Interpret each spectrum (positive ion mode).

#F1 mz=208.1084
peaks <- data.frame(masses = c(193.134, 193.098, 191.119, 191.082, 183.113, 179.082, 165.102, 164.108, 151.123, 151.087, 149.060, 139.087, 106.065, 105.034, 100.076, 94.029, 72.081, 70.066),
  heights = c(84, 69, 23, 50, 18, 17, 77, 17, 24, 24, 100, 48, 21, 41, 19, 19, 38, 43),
  ann = c(NA, NA, NA, "C10H11N2O2+ loss of NH3", NA, "C9H11N2O2+ loss of CH3N", "C9H13N2O+ loss of HNCO", NA, NA, "C8H11N2O+ loss of C2H3NO", "C9H9O2+ loss of CH5N3", "C7H11N2O+ loss of C3H3NO", "C7H8N+", "C7H5O+", "C5H10NO+", "C5H4NO+", "C4H10N+", "C4H8N+"))
Interpretation: Ion formula probably C10H14N3O2+. RT = 79 s

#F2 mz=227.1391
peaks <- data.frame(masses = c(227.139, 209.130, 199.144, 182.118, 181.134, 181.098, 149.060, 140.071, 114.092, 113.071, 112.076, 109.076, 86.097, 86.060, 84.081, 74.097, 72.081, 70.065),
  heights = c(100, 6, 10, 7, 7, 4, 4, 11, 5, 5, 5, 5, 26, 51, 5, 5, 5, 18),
  ann = c("C11H19N2O3+ (precursor)", "C11H17N2O2+ loss of H2O", "C10H19N2O2+ loss of CO", "C10H16NO2+ loss of CH3NO", "C10H17N2O+ loss of CH2O2", "C9H13N2O2+ loss of C2H6O", "C9H9O2+ loss of C2H10N2O", "C7H10NO2+ loss of C4H9NO", "C6H12NO+", "C5H9N2O+", "C6H10NO+", "C6H9N2+", "C5H12N+", "C4H8NO+", "C5H10N+", "C4H12N+", "C4H10N+", "C4H8N+"))
Interpretation: Tentatively cyclo(L-Leu-L-4-Hyp), CC(C)CC1NC(=O)C2CC(O)CN2C1=O or a related isomer (C11H18N2O3, [M+H]+). Class: Carboxylic acids and derivatives. RT = 79 s.
Chance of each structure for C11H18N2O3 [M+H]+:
cyclo(L-Leu-L-4-Hyp), CC(C)CC1NC(=O)C2CC(O)CN2C1=O 19%
CC(C)CC1NC(=O)C2C(O)CCN2C1=O 9%
CCC(C)C1NC(=O)C2CC(O)CN2C1=O 4%
something else 68%

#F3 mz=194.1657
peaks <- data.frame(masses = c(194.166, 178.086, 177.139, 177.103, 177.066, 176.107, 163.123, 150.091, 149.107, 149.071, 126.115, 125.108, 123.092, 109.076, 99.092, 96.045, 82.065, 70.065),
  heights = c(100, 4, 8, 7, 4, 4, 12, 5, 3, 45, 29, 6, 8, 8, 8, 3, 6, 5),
  ann = c("C11H20N3+ (precursor)", NA, "C11H17N2+ loss of NH3", NA, NA, NA, "C10H15N2+ loss of CH5N", NA, "C9H13N2+ loss of C2H7N", NA, NA, "C7H13N2+ loss of C4H7N", "C7H11N2+ loss of C4H9N", "C6H9N2+ loss of C5H11N", "C5H11N2+ loss of C6H9N", NA, "C5H8N+", "C4H8N+"))
Interpretation: Ion formula probably C11H20N3+. The call may need more than this one scan. RT = 80 s

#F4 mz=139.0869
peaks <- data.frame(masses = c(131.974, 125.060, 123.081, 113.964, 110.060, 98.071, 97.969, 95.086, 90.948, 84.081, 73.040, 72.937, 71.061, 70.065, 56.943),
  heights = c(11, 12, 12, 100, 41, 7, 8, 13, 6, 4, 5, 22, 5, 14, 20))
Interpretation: Ion formula probably C7H11N2O+. This scan alone may not settle the call. Some main peaks are unassigned, so the spectrum may be mixed. RT = 80 s

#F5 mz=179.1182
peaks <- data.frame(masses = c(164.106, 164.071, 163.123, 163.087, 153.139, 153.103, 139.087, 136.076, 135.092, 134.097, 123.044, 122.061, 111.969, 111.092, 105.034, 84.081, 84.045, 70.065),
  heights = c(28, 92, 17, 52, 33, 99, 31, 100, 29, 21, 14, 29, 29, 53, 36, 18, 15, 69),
  ann = c(NA, NA, NA, "C9H11N2O+ loss of CH4", NA, "C8H13N2O+ loss of C2H2", "C7H11N2O+ loss of C3H4", "C8H10NO+ loss of C2H5N", "C8H11N2+ loss of C2H4O", "C9H12N+ loss of CH3NO", NA, "C7H8NO+ loss of C3H7N", NA, "C6H11N2+ loss of C4H4O", "C7H5O+ loss of C3H10N2", "C5H10N+ loss of C5H5NO", "C4H6NO+ loss of C6H9N", "C4H8N+"))
Interpretation: Ion formula probably C10H15N2O+. RT = 80 s

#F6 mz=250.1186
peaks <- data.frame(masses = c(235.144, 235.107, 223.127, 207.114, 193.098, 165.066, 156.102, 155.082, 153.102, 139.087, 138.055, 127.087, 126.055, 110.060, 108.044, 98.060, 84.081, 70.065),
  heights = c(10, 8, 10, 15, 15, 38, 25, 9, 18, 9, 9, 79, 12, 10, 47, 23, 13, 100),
  ann = c(NA, NA, NA, "C11H15N2O2+ loss of HNCO", "C10H13N2O2+ loss of C2H3NO", "C8H9N2O2+ loss of C4H7NO", "C8H14NO2+ loss of C4H2N2O", "C7H11N2O2+ loss of C5H5NO", "C8H13N2O+ loss of C4H3NO2", "C7H11N2O+", "C7H8NO2+", "C6H11N2O+", "C6H8NO2+", "C6H8NO+", "C6H6NO+", "C5H8NO+", "C5H10N+", "C4H8N+"))
Interpretation: Ion formula C12H16N3O3+; adduct and structure open. This scan alone may not settle the call. RT = 82 s

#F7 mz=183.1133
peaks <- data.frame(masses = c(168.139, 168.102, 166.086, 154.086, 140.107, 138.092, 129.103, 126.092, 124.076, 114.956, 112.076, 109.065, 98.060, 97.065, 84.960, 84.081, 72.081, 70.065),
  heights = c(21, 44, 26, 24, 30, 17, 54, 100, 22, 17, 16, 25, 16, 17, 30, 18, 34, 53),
  ann = c(NA, NA, "C9H12NO2+ loss of NH3", "C8H12NO2+ loss of CH3N", "C8H14NO+ loss of HNCO", "C8H12NO+ loss of CH3NO", "C6H13N2O+ loss of C3H2O", "C7H12NO+ loss of C2H3NO", "C7H10NO+ loss of C2H5NO", NA, "C6H10NO+ loss of C3H5NO", "C7H9O+ loss of C2H6N2O", "C5H8NO+ loss of C4H7NO", "C6H9O+ loss of C3H6N2O", NA, "C5H10N+ loss of C4H5NO2", "C4H10N+", "C4H8N+"))
Interpretation: Ion formula probably C9H15N2O2+. RT = 83 s

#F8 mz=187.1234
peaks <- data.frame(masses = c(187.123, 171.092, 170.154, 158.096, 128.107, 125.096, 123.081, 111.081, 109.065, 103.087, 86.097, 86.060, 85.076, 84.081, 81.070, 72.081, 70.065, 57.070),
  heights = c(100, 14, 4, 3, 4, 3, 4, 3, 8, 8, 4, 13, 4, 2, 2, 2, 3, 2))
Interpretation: Ion formula probably C12H15N2+. The call may need more than this one scan. RT = 86 s

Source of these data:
Sample origin: Homo sapiens
Acquired on: Q Exactive
Method: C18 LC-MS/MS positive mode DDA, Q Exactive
Material: tooth crown (enamel and dentin)
Treatment: hydrogen peroxide bleaching
Project: phase 3 300 human teeth samples
